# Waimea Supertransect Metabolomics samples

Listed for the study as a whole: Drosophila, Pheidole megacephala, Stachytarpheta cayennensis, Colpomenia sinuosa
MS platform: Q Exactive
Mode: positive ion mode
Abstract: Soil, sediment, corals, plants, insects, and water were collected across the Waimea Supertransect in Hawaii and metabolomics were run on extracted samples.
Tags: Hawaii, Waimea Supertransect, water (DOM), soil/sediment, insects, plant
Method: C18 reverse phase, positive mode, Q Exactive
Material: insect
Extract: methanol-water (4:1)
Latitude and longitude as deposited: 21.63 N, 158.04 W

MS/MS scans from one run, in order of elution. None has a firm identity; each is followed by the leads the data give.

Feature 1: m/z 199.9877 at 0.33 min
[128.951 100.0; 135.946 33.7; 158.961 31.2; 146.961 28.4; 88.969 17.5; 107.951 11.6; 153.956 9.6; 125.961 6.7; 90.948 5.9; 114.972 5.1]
Reads as inorganic or metal-containing ion.

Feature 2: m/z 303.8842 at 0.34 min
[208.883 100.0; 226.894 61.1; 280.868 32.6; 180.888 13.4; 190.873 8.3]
Reads as inorganic or metal-containing ion.

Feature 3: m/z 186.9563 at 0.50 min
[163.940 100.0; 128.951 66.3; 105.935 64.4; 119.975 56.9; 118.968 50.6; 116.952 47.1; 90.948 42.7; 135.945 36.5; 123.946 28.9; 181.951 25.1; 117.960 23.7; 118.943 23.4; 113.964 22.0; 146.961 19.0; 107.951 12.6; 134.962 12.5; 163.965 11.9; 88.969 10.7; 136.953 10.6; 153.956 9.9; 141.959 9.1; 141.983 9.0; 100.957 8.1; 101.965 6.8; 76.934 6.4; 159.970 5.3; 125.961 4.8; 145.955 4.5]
Reads as inorganic or metal-containing ion.

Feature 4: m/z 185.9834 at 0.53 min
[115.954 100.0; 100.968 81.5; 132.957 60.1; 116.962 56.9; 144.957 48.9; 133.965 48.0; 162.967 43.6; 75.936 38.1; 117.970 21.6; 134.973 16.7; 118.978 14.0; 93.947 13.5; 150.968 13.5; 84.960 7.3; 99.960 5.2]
Reads as inorganic or metal-containing ion.

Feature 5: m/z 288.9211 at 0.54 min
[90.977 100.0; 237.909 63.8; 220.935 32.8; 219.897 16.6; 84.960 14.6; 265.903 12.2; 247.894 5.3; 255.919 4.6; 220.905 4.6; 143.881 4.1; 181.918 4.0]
Reads as inorganic or metal-containing ion.

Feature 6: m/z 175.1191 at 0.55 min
[175.119 100.0 <precursor>; 116.071 80.0 <C5H10NO2+ (piece *CCCC(N)C(=O)O)>; 130.098 32.4 <C5H12N3O+ (CH3NO lost)>; 158.093 28.0 <C6H12N3O2+ (NH3 lost)>; 112.087 10.4 <C5H10N3+ (CH5NO2 lost)>; 157.109 6.3 <C6H13N4O+ (H2O lost)>]
Likely Arginine, NC(N)=NCCCC(N)C(=O)O (C6H14N4O2, [M+H]+). Likely class: Carboxylic acids and derivatives.
Structure candidates for C6H14N4O2 [M+H]+, most likely first: 89% Arginine, NC(N)=NCCCC(N)C(=O)O | 11% not listed

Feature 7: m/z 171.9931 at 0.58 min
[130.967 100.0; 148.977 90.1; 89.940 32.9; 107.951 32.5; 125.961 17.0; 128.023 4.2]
Reads as inorganic or metal-containing ion.

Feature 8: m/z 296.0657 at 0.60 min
[104.108 100.0 <C5H14NO+ (C3H6KO5P lost)>; 236.993 34.2 <C5H11KO6P+ (C3H9N lost)>; 296.066 32.0 <precursor>; 86.097 15.1 <C5H12N+>; 173.961 4.6]
[M+K]+ of C8H20NO6P; best candidate, uncertain: Glycero-3-phosphocholine, C[N+](C)(C)CCOP(=O)([O-])OCC(O)CO. Likely class: Glycerophospholipids.
Structure candidates for C8H20NO6P [M+K]+, most likely first: 70% Glycero-3-phosphocholine, C[N+](C)(C)CCOP(=O)([O-])OCC(O)CO | 30% not listed

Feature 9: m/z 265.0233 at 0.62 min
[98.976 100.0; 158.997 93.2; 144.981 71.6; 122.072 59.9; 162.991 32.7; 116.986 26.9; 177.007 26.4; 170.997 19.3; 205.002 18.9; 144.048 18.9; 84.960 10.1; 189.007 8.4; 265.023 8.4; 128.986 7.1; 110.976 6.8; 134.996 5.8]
Reads as calcium adduct ion (CaC7H13O8+). This scan alone may not settle the call.

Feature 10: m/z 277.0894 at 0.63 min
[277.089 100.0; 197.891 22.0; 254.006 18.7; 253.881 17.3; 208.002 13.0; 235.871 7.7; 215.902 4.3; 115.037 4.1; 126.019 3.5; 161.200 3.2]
Composition C9H18NaO8+; not identified further. This ion alone may not settle the call.

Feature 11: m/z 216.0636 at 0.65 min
[157.026 100.0 <C3H10O5P+ (C2H5NO lost)>; 198.053 10.8 <C5H13NO5P+ (H2O lost)>; 175.058 9.1; 173.021 8.3 <C3H10O6P+ (C2H5N lost)>; 131.951 7.9; 149.962 7.4; 98.985 5.6 <H4O4P+ (C5H11NO2 lost)>; 197.961 5.3; 130.950 4.5; 128.951 4.0]
Likely glycerol-3-phosphoethanolamine, NCCOP(=O)(O)OCC(O)CO (C5H14NO6P, [M+H]+). This scan alone may not settle the call.
Structure candidates for C5H14NO6P [M+H]+, most likely first: 78% glycerol-3-phosphoethanolamine, NCCOP(=O)(O)OCC(O)CO | 22% not listed

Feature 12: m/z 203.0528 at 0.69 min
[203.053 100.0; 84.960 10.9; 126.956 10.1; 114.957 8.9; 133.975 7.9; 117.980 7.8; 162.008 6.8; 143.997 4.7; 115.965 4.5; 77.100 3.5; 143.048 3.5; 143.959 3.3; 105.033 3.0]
Ion formula probably C6H12NaO6+. This scan alone may not settle the call.

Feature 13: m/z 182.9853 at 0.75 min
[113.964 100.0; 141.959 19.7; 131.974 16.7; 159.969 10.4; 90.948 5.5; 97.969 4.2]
Reads as inorganic or metal-containing ion.

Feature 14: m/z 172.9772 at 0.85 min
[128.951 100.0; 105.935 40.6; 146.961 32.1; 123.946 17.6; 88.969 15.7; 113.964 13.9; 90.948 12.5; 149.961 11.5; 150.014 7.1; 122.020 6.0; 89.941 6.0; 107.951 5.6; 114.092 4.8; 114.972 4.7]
Reads as inorganic or metal-containing ion.

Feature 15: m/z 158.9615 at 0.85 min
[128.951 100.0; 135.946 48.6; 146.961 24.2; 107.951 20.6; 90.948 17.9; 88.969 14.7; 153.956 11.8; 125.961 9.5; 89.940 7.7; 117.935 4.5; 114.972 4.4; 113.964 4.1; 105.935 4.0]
Reads as inorganic or metal-containing ion.

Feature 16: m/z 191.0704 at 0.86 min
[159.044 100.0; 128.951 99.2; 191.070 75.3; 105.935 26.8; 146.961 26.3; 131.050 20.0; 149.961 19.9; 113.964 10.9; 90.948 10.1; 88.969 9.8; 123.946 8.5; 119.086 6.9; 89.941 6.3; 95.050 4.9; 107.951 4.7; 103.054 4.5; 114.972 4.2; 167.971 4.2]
Composition C11H11O3+; not identified further.

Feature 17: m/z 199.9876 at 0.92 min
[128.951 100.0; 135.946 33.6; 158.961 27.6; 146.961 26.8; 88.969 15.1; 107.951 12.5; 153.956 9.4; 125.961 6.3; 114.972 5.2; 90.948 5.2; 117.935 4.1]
Reads as inorganic or metal-containing ion.

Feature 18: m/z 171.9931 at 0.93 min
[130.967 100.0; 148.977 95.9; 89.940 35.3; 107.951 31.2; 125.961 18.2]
Reads as inorganic or metal-containing ion.

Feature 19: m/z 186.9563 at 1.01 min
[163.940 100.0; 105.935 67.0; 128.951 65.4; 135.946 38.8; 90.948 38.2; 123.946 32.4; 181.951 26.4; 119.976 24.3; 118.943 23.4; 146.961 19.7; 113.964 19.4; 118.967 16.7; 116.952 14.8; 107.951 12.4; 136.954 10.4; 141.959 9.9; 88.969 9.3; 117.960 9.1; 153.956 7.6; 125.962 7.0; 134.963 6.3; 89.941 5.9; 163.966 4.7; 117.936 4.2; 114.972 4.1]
Reads as inorganic or metal-containing ion.
